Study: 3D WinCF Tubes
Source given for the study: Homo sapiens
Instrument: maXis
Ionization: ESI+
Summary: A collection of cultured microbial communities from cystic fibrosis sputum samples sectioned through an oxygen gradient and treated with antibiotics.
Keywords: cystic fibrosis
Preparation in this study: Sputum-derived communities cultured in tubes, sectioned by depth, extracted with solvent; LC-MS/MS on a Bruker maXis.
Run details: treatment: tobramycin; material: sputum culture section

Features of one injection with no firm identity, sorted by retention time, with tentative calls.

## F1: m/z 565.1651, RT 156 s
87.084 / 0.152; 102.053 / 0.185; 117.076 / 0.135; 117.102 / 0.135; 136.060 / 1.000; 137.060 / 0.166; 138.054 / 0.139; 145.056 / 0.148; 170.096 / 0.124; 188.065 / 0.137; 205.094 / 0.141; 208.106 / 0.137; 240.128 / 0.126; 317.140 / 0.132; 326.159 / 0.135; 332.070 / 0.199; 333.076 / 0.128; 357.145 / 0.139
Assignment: By mass alone: 170.096 C12H12N+, 117.102 C5H13N2O+.

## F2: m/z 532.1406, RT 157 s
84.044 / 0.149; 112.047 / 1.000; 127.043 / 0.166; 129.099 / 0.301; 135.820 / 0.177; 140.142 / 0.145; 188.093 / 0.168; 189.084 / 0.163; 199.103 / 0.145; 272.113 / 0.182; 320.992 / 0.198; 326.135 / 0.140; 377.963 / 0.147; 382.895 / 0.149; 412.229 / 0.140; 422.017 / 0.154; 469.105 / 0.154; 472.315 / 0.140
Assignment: By mass alone: 140.142 C9H18N+, 84.044 C4H6NO+.

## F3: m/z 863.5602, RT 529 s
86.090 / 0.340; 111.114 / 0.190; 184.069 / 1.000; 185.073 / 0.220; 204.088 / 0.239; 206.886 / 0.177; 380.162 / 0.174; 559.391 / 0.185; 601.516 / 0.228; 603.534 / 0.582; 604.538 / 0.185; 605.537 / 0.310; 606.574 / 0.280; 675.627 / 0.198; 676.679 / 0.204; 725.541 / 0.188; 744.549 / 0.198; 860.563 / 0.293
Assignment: Tentative composition C45H84O13P+. A better scan would help confirm this.

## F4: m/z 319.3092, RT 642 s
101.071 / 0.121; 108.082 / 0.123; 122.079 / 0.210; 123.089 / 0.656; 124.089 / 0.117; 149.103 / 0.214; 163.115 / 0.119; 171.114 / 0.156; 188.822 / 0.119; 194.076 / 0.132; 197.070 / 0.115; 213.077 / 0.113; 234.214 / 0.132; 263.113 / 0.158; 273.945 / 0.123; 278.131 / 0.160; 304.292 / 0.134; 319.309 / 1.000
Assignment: By mass alone: 108.082 C7H10N+, 101.071 C4H9N2O+.

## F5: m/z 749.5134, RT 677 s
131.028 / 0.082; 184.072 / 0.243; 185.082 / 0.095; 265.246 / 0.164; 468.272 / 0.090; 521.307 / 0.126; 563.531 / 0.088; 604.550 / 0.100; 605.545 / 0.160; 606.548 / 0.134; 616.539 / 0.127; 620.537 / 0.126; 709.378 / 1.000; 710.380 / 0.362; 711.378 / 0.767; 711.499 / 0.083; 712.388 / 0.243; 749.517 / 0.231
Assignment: Tentative composition C43H74O8P+. Much of the strong signal is not assigned to this ion.

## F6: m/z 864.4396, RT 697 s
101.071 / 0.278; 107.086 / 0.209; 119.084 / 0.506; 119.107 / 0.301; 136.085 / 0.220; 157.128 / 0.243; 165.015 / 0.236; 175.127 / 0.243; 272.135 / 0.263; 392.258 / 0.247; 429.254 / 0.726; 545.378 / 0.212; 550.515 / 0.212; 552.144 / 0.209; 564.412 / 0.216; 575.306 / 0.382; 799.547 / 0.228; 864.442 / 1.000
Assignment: By mass alone: 119.107 C6H15O2+, 107.086 C8H11+, 101.071 C4H9N2O+.
